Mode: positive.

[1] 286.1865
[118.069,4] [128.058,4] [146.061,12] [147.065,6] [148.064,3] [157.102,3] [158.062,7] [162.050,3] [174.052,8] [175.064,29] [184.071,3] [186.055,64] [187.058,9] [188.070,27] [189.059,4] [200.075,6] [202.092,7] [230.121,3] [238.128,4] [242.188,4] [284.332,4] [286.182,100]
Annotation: Reads as calcium adduct ion (CaC17H28N+). Estimated probability 0.81. tR 326 s.

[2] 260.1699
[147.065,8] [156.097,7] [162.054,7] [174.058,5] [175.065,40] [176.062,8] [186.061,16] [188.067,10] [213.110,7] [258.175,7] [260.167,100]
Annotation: Reads as calcium adduct ion (CaC15H26N+). A better scan would help confirm this. Estimated probability 0.71. tR 327 s.

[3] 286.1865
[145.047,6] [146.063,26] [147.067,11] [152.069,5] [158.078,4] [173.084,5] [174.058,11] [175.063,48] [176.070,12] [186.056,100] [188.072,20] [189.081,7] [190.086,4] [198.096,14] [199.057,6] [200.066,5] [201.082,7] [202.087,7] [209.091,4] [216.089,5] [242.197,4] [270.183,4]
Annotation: Reads as calcium adduct ion (CaC17H28N+). Estimated probability 0.81. tR 328 s.

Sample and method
Organism: Pseudomonas aeruginosa
MS platform: microTOF LC
Preparation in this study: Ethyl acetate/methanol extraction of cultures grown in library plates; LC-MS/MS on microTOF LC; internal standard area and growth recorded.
Extract: ethyl acetate/methanol
Strain: PA14
Genotype: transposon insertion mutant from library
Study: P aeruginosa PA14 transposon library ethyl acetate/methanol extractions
Keywords: proteomics
